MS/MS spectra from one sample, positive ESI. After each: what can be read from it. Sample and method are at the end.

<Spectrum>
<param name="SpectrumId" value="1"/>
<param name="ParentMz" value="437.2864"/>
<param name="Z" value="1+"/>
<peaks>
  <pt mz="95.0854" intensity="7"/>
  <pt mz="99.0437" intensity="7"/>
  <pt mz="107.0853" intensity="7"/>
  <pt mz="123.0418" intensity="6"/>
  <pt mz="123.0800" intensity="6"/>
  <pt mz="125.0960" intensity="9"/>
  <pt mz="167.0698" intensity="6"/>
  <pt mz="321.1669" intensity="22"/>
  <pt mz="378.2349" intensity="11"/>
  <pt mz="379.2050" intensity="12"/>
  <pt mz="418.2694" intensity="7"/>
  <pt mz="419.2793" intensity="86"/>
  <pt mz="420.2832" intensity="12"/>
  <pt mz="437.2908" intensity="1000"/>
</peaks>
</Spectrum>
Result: Small ions: 125.0960 C8H13O+, 123.0800 C8H11O+, 107.0853 C8H11+, 99.0437 C5H7O2+, 95.0854 C7H11+. No confident formula. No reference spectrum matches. Observed at 267 s.

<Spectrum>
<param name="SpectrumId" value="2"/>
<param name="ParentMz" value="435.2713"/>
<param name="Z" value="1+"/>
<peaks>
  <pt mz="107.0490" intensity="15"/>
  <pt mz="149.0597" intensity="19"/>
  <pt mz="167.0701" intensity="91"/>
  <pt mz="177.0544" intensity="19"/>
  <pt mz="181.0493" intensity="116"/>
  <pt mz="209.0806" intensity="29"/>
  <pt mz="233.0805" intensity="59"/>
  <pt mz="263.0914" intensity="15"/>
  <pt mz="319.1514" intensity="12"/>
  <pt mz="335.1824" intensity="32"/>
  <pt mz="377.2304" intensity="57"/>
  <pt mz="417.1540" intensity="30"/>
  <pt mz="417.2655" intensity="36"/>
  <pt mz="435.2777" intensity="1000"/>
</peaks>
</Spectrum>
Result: Small ions: 107.0490 C7H7O+. Ranked ion formulas (unconfirmed): C23H40NaO6+ (78% of fragment height). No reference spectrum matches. Observed at 267 s.

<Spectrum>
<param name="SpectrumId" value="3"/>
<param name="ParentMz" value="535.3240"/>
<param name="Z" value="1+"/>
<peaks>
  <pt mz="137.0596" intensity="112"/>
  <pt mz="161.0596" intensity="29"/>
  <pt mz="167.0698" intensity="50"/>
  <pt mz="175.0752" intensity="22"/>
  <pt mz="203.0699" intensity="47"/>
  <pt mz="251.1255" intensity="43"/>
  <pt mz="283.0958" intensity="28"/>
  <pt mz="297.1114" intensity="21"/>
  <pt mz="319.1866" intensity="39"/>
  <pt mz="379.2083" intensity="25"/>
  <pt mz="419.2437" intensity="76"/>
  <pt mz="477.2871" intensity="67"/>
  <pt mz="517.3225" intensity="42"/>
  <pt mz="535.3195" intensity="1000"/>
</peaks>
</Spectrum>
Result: Small ions: 137.0596 C8H9O2+. No confident formula. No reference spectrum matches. Observed at 270 s.

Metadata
Source given for the study: built environment
Instrument: Q Exactive
Extract: 50% ethanol
Method: C18 positive ESI Q Exactive Plus
Study: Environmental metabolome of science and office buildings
Tags: built environment
